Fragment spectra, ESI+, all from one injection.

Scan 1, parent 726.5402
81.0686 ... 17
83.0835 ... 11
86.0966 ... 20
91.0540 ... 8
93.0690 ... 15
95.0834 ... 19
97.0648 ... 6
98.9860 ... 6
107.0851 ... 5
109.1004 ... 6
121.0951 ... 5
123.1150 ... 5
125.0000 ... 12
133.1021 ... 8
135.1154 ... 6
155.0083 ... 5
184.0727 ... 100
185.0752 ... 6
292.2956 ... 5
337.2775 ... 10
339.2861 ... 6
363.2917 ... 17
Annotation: Best ion formula, uncertain: C41H77NO7P+. A better scan would help confirm this. tR 3.1 min.
Assigned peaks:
  81.0686 = C6H9+
  86.0966 = C5H12N+
  91.0540 = C7H7+
  93.0690 = C7H9+
  97.0648 = C6H9O+
  107.0851 = C8H11+
  109.1004 = C8H13+
  123.1150 = C9H15+
  135.1154 = C10H15+
  155.0083 = C3H8O5P+
  292.2956 = C20H38N+
  339.2861 = C21H39O3+
  363.2917 = C26H37N+•

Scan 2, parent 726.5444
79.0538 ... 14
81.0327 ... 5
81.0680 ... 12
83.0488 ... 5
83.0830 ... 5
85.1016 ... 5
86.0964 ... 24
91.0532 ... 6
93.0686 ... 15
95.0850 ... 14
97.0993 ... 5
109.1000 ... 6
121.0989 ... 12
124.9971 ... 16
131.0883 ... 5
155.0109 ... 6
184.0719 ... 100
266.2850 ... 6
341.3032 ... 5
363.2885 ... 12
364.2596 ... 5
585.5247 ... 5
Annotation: Best ion formula, uncertain: C41H77NO7P+. tR 3.2 min.
Assigned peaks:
  79.0538 = C6H7+
  81.0327 = C5H5O+
  83.0488 = C5H7O+
  85.1016 = C6H13+
  86.0964 = C5H12N+
  91.0532 = C7H7+
  93.0686 = C7H9+
  95.0850 = C7H11+
  97.0993 = C7H13+
  109.1000 = C8H13+
  341.3032 = C21H41O3+
  363.2885 = C23H39O3+

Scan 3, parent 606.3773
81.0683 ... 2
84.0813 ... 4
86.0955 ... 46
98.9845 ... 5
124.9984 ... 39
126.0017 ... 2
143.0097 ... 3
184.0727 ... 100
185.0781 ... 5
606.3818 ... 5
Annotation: A weak lead: PC 22:2;O, C30H56NO9P, [M+H]+. tR 3.2 min.
Assigned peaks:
  86.0955 = C5H12N+
  98.9845 = H4O4P+

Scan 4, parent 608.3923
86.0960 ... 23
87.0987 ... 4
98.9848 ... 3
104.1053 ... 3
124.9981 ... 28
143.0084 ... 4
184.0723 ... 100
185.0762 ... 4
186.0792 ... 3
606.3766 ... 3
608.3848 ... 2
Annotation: A weak lead: PC 22:1;O, C30H58NO9P, [M+H]+. tR 3.2 min.
Assigned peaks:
  86.0960 = C5H12N+
  608.3848 = C30H59NO9P+ precursor

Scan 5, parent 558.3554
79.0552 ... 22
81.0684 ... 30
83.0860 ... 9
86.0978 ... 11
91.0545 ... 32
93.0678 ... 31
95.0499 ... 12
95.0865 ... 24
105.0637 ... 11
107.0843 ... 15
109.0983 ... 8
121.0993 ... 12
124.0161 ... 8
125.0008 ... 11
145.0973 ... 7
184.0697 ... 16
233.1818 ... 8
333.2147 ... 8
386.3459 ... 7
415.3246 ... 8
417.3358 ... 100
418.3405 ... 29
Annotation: Best ion formula, uncertain: C29H53NO7P+. Likely class: Glycerophospholipids. tR 3.3 min.
Assigned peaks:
  81.0684 = C6H9+
  83.0860 = C6H11+
  91.0545 = C7H7+
  107.0843 = C8H11+
  121.0993 = C9H13+
  333.2147 = C17H34O4P+
  417.3358 = C27H45O3+ loss of C2H8NO4P

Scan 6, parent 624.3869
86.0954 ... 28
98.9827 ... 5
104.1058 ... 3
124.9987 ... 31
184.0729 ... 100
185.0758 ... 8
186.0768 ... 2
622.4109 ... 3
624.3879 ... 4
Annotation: A weak lead: PC 22:1;O2, C30H58NO10P, [M+H]+. tR 3.3 min.
Assigned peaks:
  86.0954 = C5H12N+
  98.9827 = H4O4P+
  624.3879 = C30H59NO10P+ precursor

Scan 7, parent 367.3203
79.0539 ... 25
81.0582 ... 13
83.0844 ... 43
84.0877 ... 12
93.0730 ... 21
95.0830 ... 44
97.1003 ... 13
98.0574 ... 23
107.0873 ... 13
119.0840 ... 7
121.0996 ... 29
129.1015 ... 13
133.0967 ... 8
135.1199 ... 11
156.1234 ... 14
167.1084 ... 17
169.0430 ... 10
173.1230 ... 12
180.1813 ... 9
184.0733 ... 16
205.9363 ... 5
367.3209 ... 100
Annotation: Low-mass fragments fit 97.1003 C7H13+, 83.0844 C6H11+, 79.0539 C6H7+. tR 3.3 min.

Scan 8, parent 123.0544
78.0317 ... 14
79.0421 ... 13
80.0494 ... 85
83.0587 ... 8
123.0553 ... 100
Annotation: [M+H]+ of C6H6N2O; best candidate, uncertain: Nicotinamide, NC(=O)c1cccnc1. Likely class: Pyridines and derivatives. tR 3.3 min.
Assigned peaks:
  79.0421 = C5H5N+•
  80.0494 = C5H6N+ loss of HNCO
  123.0553 = C6H7N2O+ precursor
Candidates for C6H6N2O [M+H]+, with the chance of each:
  Nicotinamide, NC(=O)c1cccnc1, p=0.69
  none of these, p=0.31

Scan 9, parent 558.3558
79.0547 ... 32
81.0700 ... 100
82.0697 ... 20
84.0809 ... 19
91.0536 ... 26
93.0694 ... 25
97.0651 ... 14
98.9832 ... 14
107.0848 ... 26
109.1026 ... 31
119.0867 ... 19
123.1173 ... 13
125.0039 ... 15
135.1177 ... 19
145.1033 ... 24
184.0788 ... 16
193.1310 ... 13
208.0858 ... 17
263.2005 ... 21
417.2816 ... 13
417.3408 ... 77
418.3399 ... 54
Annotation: Best ion formula, uncertain: C29H53NO7P+. A better scan would help confirm this. tR 3.3 min.
Assigned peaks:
  79.0547 = C6H7+
  81.0700 = C6H9+
  84.0809 = C5H10N+
  91.0536 = C7H7+
  93.0694 = C7H9+
  97.0651 = C6H9O+
  98.9832 = H4O4P+
  107.0848 = C8H11+
  263.2005 = C17H27O2+
  418.3399 = C23H49NO3P+ loss of C6H4O4

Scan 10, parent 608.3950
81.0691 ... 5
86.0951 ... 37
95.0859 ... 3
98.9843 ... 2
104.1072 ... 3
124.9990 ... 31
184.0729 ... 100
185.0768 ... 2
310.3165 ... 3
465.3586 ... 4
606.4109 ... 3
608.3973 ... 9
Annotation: A weak lead: PC 22:1;O, C30H58NO9P, [M+H]+. tR 3.3 min.
Assigned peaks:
  81.0691 = C6H9+
  86.0951 = C5H12N+

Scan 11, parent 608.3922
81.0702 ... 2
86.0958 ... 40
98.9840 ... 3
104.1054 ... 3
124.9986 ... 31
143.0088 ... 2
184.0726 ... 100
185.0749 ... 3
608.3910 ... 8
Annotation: A weak lead: PC 22:1;O, C30H58NO9P, [M+H]+. tR 3.3 min.
Assigned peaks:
  86.0958 = C5H12N+
  608.3910 = C30H59NO9P+ precursor

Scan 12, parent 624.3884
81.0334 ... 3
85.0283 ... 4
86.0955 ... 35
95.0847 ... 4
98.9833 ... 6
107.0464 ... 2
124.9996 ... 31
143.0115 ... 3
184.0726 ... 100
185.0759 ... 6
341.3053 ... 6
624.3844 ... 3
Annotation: A weak lead: PC 22:1;O2, C30H58NO10P, [M+H]+. tR 3.3 min.
Assigned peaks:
  86.0955 = C5H12N+
  95.0847 = C7H11+
  98.9833 = H4O4P+
  624.3844 = C30H59NO10P+ precursor

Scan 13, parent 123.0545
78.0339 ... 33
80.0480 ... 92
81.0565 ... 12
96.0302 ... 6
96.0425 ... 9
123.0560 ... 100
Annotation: Tentative formulas, best first: C6H7N2O+ 0.76. If right, neutral C6H6N2O, [M+H]+. If C6H7N2O+: assigned ions: 96.0425 C5H6NO+, 80.0480 C5H6N+, 78.0339 C5H4N+. Neutral losses: HNCO to 80.0480, CH3NO to 78.0339. tR 3.3 min.

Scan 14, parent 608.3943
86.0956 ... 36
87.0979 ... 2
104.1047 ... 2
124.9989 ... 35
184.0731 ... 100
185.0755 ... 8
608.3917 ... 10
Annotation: A weak lead: PC 22:1;O, C30H58NO9P, [M+H]+. tR 3.3 min.
Assigned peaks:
  86.0956 = C5H12N+
  608.3917 = C30H59NO9P+ precursor

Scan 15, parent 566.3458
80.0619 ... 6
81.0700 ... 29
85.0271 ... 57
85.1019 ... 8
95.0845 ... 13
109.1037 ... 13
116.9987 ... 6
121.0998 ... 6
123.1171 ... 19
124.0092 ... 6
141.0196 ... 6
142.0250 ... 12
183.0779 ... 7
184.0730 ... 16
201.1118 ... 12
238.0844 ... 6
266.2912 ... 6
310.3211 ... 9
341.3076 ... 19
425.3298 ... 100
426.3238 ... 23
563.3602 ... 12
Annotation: Best ion formula, uncertain: C27H53NO9P+. Likely class: Glycerophospholipids. A better scan would help confirm this. tR 3.3 min.
Assigned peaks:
  81.0700 = C6H9+
  85.0271 = C4H5O2+
  95.0845 = C7H11+
  121.0998 = C9H13+
  123.1171 = C9H15+
  142.0250 = C2H9NO4P+
  201.1118 = C10H17O4+
  238.0844 = C15H12NO2+
  341.3076 = C24H39N+•

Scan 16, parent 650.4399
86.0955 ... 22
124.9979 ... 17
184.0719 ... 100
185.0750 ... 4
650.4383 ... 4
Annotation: A weak lead: PC 25:1;O, C33H65NO9P, [M]+. tR 3.4 min.
Assigned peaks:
  86.0955 = C5H12N+
  650.4383 = C33H65NO9P+ precursor

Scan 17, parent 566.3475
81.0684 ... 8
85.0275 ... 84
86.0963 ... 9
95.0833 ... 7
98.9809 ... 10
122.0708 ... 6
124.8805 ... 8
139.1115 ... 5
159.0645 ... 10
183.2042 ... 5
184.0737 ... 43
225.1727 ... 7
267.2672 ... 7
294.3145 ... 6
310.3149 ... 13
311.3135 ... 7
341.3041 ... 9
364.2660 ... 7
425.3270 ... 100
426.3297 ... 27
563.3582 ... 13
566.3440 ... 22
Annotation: Ion formula C27H53NO9P+; adduct and structure open. tR 3.4 min.

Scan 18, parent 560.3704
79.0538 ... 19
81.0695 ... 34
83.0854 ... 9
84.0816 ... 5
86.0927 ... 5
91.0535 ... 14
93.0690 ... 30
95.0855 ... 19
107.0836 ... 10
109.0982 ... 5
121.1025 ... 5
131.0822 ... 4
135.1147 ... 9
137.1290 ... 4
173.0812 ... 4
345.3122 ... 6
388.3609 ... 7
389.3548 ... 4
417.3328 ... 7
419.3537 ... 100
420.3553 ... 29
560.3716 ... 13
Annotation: Ion formula C29H55NO7P+; adduct and structure open. tR 3.4 min.

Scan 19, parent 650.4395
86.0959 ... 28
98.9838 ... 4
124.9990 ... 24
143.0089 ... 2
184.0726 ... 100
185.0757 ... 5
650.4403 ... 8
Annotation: A weak lead: PC 25:1;O, C33H65NO9P, [M]+. tR 3.4 min.
Assigned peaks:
  86.0959 = C5H12N+
  650.4403 = C33H65NO9P+ precursor

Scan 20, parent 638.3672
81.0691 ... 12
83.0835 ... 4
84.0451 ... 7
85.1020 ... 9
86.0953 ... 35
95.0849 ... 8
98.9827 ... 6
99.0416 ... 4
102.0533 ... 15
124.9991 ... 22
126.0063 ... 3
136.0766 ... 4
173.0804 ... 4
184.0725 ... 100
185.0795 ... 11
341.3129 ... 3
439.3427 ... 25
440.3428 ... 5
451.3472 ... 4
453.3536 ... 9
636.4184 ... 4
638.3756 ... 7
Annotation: A weak lead: PS 24:1;O, C30H56NO11P, [M+H]+. tR 3.4 min.
Assigned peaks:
  81.0691 = C6H9+
  86.0953 = C5H12N+
  95.0849 = C7H11+
  98.9827 = H4O4P+
  102.0533 = C4H8NO2+
  439.3427 = C29H45NO2+•
  453.3536 = C27H49O5+ loss of C3H8NO6P

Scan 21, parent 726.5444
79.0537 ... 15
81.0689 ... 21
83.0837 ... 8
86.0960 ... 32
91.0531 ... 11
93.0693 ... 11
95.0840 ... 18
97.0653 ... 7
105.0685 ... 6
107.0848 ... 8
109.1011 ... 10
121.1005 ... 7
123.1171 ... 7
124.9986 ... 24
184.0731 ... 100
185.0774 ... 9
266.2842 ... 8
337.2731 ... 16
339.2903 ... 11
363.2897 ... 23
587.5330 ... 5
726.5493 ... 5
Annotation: Best ion formula, uncertain: C41H77NO7P+. tR 3.4 min.
Assigned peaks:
  79.0537 = C6H7+
  81.0689 = C6H9+
  83.0837 = C6H11+
  86.0960 = C5H12N+
  91.0531 = C7H7+
  93.0693 = C7H9+
  95.0840 = C7H11+
  97.0653 = C6H9O+
  105.0685 = C8H9+
  107.0848 = C8H11+
  109.1011 = C8H13+
  121.1005 = C9H13+
  123.1171 = C9H15+
  266.2842 = C18H36N+
  337.2731 = C21H37O3+
  339.2903 = C24H37N+•
  587.5330 = C39H71O3+ loss of C2H6NO4P

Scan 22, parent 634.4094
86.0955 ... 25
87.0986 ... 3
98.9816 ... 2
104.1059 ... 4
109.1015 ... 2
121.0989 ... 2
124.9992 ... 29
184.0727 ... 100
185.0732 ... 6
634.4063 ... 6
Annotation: A weak lead: PC 24:2;O, C32H60NO9P, [M+H]+. tR 3.5 min.
Assigned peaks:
  86.0955 = C5H12N+

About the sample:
Organism or sample type: Mus musculus
Mass spectrometer: maXis
Study: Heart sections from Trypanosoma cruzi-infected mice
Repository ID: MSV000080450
